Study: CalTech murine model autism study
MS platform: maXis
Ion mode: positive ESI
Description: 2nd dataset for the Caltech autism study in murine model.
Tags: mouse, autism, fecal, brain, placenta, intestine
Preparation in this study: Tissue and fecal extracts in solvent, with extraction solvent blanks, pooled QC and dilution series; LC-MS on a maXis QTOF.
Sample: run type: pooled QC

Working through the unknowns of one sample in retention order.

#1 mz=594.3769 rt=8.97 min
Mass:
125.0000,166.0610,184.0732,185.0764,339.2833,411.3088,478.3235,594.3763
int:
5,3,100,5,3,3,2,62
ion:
C2H6O4P+,-,C5H15NO4P+,-,-,-,-,C29H57NO9P+ (precursor)
What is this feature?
A weak lead: PC 21:1;O, C29H56NO9P, [M+H]+.

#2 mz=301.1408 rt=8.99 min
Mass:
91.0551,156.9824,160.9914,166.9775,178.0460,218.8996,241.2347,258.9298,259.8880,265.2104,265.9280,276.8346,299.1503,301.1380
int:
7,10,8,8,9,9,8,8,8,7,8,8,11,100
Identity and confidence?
Composition C16H22NaO4+; not identified further. This ion alone may not settle the call.

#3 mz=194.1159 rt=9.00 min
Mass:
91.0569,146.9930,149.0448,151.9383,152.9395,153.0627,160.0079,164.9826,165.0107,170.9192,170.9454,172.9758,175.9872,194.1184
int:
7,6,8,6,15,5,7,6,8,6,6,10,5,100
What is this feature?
Ion formula probably C11H16NO2+. A better scan would help confirm this.

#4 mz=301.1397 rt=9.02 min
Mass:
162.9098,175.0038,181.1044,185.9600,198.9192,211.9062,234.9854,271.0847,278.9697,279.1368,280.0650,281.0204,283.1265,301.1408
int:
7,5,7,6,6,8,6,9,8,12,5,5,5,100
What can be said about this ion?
Composition C16H22NaO4+; not identified further. This ion alone may not settle the call.

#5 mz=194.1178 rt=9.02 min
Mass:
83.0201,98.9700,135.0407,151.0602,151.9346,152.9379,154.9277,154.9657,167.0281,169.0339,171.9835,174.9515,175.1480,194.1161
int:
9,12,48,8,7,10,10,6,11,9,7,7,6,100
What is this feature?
Ion formula probably C11H16NO2+.

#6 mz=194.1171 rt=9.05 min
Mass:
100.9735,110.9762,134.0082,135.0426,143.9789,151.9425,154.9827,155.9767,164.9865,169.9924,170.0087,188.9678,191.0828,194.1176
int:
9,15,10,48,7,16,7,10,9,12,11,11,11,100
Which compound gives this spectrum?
Ion formula probably C11H16NO2+.

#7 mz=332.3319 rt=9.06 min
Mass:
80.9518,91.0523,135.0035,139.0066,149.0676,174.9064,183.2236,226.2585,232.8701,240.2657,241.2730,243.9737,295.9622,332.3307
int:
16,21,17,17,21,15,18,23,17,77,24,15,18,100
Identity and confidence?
Ion formula probably C23H42N+. Some main peaks are unassigned, so the spectrum may be mixed.

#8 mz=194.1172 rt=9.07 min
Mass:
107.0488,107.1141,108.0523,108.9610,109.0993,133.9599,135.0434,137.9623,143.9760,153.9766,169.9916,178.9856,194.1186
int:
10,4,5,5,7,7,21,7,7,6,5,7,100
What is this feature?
Composition C11H16NO2+; not identified further.

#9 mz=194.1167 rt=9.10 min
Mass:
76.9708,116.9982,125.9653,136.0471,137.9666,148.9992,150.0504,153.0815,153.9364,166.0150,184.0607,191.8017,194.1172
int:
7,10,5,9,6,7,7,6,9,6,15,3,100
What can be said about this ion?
Composition C11H16NO2+; not identified further. A better scan would help confirm this.

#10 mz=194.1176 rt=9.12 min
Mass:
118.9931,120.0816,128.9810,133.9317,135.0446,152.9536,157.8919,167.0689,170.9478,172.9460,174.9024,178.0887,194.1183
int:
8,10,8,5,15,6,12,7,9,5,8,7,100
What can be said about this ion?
Likely formula C11H15NO2 ([M+H]+, ion C11H16NO2+).

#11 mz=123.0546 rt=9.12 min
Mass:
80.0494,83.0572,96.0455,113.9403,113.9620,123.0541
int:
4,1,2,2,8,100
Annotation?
Ion formula probably C6H7N2O+.

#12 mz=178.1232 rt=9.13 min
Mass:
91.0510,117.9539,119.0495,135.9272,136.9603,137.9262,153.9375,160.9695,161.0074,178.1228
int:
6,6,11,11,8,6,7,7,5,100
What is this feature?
Ion formula probably C11H16NO+.

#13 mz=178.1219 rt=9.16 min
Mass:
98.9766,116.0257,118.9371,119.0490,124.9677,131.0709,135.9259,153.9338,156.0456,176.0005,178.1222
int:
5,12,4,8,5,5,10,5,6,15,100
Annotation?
Ion formula probably C11H16NO+. A better scan would help confirm this.

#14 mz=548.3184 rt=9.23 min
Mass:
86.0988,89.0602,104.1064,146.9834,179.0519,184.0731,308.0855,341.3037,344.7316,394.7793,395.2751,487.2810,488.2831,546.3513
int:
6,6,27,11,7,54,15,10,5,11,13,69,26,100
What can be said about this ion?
No formula scored well. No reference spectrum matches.

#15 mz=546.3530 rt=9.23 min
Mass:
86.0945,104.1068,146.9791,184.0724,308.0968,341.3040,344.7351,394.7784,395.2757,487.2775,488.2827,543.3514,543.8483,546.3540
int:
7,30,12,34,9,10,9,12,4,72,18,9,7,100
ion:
-,C5H14NO+,-,-,-,C21H41O3+,-,-,-,C23H45NaO7P+ (loss of C3H9N),-,-,-,C26H54NNaO7P+ (precursor)
Annotation?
A weak lead: LPC 18:0, C26H54NO7P, [M+Na]+.

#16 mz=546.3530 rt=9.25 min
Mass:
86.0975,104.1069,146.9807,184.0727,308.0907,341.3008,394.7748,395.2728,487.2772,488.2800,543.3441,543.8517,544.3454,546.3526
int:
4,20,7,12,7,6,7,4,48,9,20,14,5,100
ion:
C5H12N+,C5H14NO+,C2H5NaO4P+,-,-,-,-,-,C23H45NaO7P+ (loss of C3H9N),-,-,-,-,C26H54NNaO7P+ (precursor)
Identity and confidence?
Probably LPC 18:0, C26H54NO7P, as [M+Na]+.

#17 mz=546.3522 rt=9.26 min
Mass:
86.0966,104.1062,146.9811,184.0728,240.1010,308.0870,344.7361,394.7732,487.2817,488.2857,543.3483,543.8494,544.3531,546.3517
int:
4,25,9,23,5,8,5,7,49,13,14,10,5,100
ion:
C5H12N+,C5H14NO+,C2H5NaO4P+,-,-,C9H20NNaO7P+,-,-,C23H45NaO7P+ (loss of C3H9N),-,-,-,-,C26H54NNaO7P+ (precursor)
Which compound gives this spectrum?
A weak lead: LPC 18:0, C26H54NO7P, [M+Na]+.

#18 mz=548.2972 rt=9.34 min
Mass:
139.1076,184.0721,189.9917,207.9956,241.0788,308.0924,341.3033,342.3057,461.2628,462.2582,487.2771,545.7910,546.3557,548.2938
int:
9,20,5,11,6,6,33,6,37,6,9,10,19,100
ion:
-,-,-,-,-,-,C21H41O3+,-,-,-,C23H45NaO7P+ (loss of CH3NO2),-,-,C24H48NNaO9P+ (precursor)
What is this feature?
A weak lead: LPS 18:0, C24H48NO9P, [M+Na]+.

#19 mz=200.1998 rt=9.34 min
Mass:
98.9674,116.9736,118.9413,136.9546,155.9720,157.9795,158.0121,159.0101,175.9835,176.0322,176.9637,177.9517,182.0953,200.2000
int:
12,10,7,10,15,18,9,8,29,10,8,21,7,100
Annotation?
Ion formula probably C12H26NO+. A better scan would help confirm this.

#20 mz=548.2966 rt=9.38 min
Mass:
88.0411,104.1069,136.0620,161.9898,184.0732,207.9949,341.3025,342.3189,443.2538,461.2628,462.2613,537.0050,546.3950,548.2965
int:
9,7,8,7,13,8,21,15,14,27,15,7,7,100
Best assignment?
A weak lead: LPS 18:0, C24H48NO9P, [M+Na]+.

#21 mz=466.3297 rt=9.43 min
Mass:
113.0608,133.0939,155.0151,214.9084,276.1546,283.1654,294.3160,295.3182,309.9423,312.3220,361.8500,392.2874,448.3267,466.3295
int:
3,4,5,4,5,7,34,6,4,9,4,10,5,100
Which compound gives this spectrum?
A weak lead: LPE O-18:1, C23H48NO6P, [M+H]+.

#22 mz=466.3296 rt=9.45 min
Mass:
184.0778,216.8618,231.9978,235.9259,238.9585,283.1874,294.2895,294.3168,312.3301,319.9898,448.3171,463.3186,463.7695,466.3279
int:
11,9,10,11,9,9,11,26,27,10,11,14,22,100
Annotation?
Composition C23H49NO6P+; not identified further. A better scan would help confirm this.

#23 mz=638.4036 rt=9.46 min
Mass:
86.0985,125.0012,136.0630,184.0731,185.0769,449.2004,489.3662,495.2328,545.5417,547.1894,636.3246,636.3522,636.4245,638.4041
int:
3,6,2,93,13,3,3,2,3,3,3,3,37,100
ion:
-,-,-,C5H15NO4P+,-,-,-,-,-,-,-,-,-,C31H61NO10P+ (precursor)
Identity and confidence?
A weak lead: PC 23:1;O2, C31H60NO10P, [M+H]+.

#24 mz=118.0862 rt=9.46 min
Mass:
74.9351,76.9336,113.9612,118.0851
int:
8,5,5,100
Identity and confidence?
Composition C5H12NO2+; not identified further.

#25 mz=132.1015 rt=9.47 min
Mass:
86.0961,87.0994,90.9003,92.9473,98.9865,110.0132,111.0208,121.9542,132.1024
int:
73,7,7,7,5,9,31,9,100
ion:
C5H12N+ (loss of CH2O2),-,-,-,-,-,-,-,C6H14NO2+ (precursor)
Identity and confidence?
Tentatively Leucine, CC(C)CC(N)C(=O)O or a related isomer (C6H13NO2, [M+H]+). Likely class: Carboxylic acids and derivatives. A better scan would help confirm this.
Ranked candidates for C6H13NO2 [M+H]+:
  0.58 Leucine, CC(C)CC(N)C(=O)O
  0.05 Isoleucine, CCC(C)C(N)C(=O)O
  0.37 something else

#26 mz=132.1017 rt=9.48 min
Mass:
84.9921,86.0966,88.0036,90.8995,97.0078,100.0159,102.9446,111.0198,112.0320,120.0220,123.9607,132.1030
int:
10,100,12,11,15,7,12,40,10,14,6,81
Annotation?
Tentatively Leucine, CC(C)CC(N)C(=O)O or a related isomer (C6H13NO2, [M+H]+).

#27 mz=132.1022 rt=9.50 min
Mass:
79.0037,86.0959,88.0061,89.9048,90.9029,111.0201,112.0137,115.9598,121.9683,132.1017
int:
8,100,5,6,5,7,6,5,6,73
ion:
-,C5H12N+ (loss of CH2O2),-,-,-,-,-,-,-,C6H14NO2+ (precursor)
Best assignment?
Tentatively Leucine, CC(C)CC(N)C(=O)O or a related isomer (C6H13NO2, [M+H]+). A better scan would help confirm this.
Ranked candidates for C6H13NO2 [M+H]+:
  0.58 Leucine, CC(C)CC(N)C(=O)O
  0.08 Isoleucine, CCC(C)C(N)C(=O)O
  0.34 something else

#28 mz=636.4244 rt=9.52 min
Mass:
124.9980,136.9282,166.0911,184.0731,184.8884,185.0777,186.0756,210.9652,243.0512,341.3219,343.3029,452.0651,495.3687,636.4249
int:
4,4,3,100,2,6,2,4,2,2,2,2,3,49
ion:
-,-,-,C5H15NO4P+,-,-,-,-,-,-,-,-,-,C32H63NO9P+ (precursor)
Identity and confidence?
A weak lead: PC 24:1;O, C32H62NO9P, [M+H]+.

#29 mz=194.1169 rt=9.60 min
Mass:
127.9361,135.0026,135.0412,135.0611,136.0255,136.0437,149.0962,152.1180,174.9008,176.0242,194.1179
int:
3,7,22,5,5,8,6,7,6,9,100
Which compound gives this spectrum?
Ion formula probably C11H16NO2+.
